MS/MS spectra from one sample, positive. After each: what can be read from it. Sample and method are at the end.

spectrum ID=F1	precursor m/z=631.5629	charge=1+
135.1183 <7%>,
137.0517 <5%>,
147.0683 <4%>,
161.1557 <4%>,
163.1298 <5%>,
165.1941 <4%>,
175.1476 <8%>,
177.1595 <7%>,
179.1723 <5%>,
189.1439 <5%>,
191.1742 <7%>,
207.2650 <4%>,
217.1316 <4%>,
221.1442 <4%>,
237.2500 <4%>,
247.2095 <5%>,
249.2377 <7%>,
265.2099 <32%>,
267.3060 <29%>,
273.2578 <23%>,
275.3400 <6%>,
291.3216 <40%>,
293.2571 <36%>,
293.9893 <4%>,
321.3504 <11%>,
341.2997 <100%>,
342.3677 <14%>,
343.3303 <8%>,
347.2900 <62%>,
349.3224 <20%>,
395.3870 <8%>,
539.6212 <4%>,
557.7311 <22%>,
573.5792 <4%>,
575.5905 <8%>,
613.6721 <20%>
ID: Main product ions: 395.3870 C26H51O2+, 321.3504 C23H45+, 273.2578 C20H33+, 175.1476 C13H19+. Tentative composition C41H75O4+. Much of the strong signal is not assigned to this ion. Retention time: 3339 s.

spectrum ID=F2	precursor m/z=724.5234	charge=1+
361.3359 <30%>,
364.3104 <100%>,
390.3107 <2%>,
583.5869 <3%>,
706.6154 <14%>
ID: Ion formula C41H75NO7P+; adduct and structure open. Class: Glycerophospholipids. This scan alone may not settle the call. Estimated probability 0.98. Retention time: 3410 s.

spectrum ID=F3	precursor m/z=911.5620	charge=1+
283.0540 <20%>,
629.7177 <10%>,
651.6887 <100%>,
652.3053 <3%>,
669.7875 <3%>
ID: Ion formula C47H85NaO13P+; adduct and structure open. This scan alone may not settle the call. Much of the strong signal is not assigned to this ion. Retention time: 3251 s.

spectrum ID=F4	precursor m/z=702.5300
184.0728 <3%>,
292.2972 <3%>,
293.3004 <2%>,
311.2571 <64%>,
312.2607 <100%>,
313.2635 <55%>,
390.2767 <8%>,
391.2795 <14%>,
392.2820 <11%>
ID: Tentative composition C39H75NO7P+. What was isolated is the M+2 isotope of that ion. Estimated probability 0.55. Retention time: 3375 s.

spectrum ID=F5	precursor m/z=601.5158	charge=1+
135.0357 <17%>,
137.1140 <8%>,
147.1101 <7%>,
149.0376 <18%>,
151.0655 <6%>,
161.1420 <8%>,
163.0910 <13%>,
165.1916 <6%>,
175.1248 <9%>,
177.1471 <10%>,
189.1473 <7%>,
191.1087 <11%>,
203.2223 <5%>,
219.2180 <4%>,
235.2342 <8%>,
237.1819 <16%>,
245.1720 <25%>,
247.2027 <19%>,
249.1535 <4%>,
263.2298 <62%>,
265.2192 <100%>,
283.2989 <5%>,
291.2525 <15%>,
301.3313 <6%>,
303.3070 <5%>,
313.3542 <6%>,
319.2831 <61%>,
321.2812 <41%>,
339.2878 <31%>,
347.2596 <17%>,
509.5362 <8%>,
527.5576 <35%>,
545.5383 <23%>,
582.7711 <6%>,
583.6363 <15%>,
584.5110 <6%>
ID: Peaks explained: 339.2878 C21H39O3+, 319.2831 C18H39O4+. Tentative composition C39H69O4+. Retention time: 3323 s.

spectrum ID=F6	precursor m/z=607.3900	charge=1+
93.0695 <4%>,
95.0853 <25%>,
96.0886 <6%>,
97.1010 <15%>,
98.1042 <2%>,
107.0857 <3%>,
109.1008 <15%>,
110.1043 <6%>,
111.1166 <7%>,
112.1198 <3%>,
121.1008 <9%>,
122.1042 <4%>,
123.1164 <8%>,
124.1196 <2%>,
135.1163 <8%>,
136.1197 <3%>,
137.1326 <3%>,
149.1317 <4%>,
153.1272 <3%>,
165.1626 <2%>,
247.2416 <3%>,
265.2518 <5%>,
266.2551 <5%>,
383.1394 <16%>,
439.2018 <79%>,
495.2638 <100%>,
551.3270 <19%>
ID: Mass differences fit C4H8 to 551.3270. Main product ions: 495.2638 C30H40O4P+, 439.2018 C26H32O4P+. Likely formula C38H55O4P ([M+H]+, ion C38H56O4P+). Estimated probability 0.80. Retention time: 3319 s.
Chance of each structure for C38H55O4P [M+H]+: CC(C)(C)c1ccc(OP(=O)(Oc2ccc(C(C)(C)C)cc2C(C)(C)C)Oc2ccc(C(C)(C)C)cc2C(C)(C)C)cc1 (in silico) (0.15); (2-tert-butylphenyl) bis(2,4-ditert-butylphenyl) phosphate, CC(C)(C)c1ccc(OP(=O)(Oc2ccccc2C(C)(C)C)Oc2ccc(C(C)(C)C)cc2C(C)(C)C)c(C(C)(C)C)c1 (0.06); something else (0.79)

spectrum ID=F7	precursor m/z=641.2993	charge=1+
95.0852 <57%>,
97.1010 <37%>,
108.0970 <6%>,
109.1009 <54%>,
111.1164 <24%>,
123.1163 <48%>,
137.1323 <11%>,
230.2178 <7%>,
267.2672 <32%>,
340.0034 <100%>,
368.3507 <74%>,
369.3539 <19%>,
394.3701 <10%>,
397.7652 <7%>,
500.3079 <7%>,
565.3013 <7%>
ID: Small ions: 137.1323 C10H17+, 123.1163 C9H15+, 111.1164 C8H15+, 109.1009 C8H13+, 97.1010 C7H13+, 95.0852 C7H11+. No confident formula. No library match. Retention time: 3242 s.

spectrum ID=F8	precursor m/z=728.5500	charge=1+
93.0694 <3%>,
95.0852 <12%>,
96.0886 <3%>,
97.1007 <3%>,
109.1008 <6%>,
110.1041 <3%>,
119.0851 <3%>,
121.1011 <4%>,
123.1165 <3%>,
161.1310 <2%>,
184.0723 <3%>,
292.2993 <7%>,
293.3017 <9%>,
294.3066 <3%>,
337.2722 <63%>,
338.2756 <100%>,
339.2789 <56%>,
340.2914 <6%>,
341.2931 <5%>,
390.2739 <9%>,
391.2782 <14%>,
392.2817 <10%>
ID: Small ions: 109.1008 C8H13+, 95.0852 C7H11+. No confident formula. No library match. Retention time: 3426 s.

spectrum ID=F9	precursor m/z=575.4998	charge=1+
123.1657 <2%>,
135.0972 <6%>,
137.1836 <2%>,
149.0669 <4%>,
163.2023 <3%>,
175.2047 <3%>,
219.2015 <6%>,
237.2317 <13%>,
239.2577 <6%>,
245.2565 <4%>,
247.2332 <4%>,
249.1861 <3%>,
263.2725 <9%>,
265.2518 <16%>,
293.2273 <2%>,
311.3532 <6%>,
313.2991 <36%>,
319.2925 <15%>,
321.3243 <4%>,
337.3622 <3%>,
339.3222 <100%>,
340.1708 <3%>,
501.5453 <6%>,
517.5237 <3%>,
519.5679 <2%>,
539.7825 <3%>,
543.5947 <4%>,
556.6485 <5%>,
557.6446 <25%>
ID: Tentative composition C37H67O4+. This scan alone may not settle the call. Much of the strong signal is not assigned to this ion. Retention time: 3327 s.

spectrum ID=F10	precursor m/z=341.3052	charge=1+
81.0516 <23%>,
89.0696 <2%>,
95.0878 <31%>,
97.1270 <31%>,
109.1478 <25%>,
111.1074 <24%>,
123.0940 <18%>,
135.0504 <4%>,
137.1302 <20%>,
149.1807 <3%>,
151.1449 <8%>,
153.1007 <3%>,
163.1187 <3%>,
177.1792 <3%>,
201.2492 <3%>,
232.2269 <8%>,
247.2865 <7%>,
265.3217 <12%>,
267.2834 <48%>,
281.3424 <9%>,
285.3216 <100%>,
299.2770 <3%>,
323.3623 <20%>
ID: Ion formula C21H41O3+; adduct and structure open. This scan alone may not settle the call. Much of the strong signal is not assigned to this ion. Retention time: 3252 s.

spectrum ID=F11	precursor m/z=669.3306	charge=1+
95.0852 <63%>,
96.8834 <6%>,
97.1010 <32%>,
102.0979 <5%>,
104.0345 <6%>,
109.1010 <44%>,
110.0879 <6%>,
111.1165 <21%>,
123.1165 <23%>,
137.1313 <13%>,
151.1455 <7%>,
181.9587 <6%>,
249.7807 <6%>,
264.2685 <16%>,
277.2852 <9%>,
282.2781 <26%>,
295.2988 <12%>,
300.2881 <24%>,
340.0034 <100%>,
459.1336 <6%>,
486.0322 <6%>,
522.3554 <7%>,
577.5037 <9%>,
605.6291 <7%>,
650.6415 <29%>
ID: Small ions: 137.1313 C10H17+, 123.1165 C9H15+, 111.1165 C8H15+, 109.1010 C8H13+, 104.0345 C3H6NO3+, 97.1010 C7H13+, 95.0852 C7H11+. No confident formula. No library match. Retention time: 3439 s.

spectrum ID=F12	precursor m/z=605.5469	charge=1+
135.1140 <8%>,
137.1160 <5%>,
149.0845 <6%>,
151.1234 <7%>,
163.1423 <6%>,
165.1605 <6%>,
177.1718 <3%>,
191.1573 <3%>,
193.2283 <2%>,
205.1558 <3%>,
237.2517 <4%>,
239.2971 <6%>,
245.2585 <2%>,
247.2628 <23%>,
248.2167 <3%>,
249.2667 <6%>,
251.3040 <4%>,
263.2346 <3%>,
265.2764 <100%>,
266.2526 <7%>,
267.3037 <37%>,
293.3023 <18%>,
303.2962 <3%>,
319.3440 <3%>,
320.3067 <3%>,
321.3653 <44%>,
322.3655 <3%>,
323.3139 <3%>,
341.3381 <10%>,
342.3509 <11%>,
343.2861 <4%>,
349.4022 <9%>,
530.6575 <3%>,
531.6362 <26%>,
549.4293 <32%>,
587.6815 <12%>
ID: Tentative composition C39H73O4+. Retention time: 3234 s.

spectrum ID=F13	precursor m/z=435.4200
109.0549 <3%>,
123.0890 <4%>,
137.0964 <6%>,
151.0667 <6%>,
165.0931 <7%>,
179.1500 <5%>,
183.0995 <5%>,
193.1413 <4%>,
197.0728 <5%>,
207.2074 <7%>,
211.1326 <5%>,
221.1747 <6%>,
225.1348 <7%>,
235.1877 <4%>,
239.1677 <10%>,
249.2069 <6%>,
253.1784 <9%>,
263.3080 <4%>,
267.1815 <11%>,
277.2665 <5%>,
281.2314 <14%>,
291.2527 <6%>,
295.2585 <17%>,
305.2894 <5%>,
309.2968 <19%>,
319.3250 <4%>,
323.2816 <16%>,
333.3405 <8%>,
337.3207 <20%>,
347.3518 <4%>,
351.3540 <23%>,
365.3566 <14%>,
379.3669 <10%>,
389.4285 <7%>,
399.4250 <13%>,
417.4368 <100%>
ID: Ion formula C29H55O2+; adduct and structure open. This scan alone may not settle the call. Much of the strong signal is not assigned to this ion. Retention time: 3227 s.

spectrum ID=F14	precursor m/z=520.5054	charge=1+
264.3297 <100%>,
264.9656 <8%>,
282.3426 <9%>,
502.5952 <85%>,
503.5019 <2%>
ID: Likely inorganic or metal-containing ion. Estimated probability 0.80. Retention time: 3411 s.

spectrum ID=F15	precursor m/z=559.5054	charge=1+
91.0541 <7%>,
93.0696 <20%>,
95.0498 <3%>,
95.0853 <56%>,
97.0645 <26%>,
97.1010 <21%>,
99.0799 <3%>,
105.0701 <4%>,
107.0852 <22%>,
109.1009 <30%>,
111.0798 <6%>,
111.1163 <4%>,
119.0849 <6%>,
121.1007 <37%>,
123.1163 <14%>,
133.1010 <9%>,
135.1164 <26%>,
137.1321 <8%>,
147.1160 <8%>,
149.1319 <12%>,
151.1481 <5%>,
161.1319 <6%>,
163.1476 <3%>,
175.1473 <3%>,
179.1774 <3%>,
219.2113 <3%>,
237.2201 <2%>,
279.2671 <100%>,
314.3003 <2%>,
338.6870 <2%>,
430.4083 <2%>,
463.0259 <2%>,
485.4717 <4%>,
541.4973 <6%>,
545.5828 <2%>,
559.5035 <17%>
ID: Tentative composition C37H67O3+. Retention time: 3414 s.

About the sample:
Species: Homo sapiens
Acquired on: LTQ Orbitrap Velos
Material: primary human airway epithelial cells
Time: 24 h
Method: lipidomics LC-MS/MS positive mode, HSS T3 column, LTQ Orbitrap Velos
Treatment: icMERS-CoV infection
Study: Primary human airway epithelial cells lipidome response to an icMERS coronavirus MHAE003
